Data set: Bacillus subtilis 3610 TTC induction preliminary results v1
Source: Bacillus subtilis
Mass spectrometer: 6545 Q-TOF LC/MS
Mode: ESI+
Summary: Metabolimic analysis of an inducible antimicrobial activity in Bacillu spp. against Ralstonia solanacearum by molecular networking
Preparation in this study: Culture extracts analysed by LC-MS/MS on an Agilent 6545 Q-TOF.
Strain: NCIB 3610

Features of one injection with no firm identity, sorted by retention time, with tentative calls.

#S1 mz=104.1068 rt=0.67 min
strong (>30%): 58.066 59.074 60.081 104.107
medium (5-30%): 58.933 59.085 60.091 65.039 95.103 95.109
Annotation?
Mass differences fit CH3NO to 59.085, C2H6O to 58.066. Ion formula C5H14NO+; adduct and structure open. This scan alone may not settle the call.

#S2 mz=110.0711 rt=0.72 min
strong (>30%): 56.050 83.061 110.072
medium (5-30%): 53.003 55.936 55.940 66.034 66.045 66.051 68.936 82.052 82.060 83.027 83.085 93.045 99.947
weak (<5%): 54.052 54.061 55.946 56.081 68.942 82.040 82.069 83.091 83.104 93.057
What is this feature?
Mass differences fit NH3 to 93.045, HCN to 83.061. Ion C5H8N3+, likely [M+H]+ of C5H7N3; structure open. This scan alone may not settle the call.
Candidates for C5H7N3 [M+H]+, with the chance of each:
2-(1H-imidazol-5-yl)ethenamine, NC=Cc1cnc[nH]1 (6%)
3,4-diaminopyridine, N=c1cc[nH]cc1N (4%)
not listed (90%)

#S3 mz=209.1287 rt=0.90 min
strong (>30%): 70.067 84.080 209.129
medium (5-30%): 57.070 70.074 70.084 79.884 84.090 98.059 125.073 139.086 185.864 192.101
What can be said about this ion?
Assigned ions: 139.086 C7H11N2O+, 98.059 C5H8NO+, 84.080 C5H10N+, 57.070 C4H9+. Ion formula C11H17N2O2+; adduct and structure open.

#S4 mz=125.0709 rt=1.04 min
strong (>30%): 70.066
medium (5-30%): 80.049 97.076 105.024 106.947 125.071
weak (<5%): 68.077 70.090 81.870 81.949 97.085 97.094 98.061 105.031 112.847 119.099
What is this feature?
Mass differences fit CO to 97.076. Ion formula C6H9N2O+; adduct and structure open. This scan alone may not settle the call.

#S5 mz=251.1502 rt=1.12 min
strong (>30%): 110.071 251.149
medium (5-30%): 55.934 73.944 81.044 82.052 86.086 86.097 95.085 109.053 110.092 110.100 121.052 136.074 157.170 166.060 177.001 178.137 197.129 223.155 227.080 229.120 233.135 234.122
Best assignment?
Fragment formulas: 166.060 C7H8N3O2+, 110.071 C5H8N3+, 86.097 C5H12N+, 81.044 C4H5N2+. Ion C12H19N4O2+, likely [M+H]+ of C12H18N4O2; structure open.
Candidates, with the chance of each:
Cyclo(histidyl-leucyl), CC(C)CC1NC(=O)C(Cc2cnc[nH]2)NC1=O as [M+H]+ (11%)
Histidinyl-Leucine, CC(C)CC(NC(=O)C(N)Cc1c[nH]cn1)C(=O)O as [M+H-H2O]+ (4%)
not listed (85%)

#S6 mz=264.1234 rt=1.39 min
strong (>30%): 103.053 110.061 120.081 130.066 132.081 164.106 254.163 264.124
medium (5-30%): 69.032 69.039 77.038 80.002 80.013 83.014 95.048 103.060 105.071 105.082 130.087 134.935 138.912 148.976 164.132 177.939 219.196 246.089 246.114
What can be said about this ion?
Mass differences fit C5H8O4 to 132.081. Assigned ions: 120.081 C8H10N+, 103.053 C8H7+. Ion C14H18NO4+, likely [M+H]+ of C14H17NO4; structure open.

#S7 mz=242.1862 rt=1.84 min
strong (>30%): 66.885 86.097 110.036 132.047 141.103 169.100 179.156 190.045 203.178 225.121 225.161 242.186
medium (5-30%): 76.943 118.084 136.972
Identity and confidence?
Best ion formula, uncertain: C12H24N3O2+. Another ion of the same compound would help confirm this.

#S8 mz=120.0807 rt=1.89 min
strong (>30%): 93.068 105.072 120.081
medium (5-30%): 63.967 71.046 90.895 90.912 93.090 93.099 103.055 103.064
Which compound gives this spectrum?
Mass differences fit NH3 to 103.055. Best ion formula, uncertain: C8H10N+.
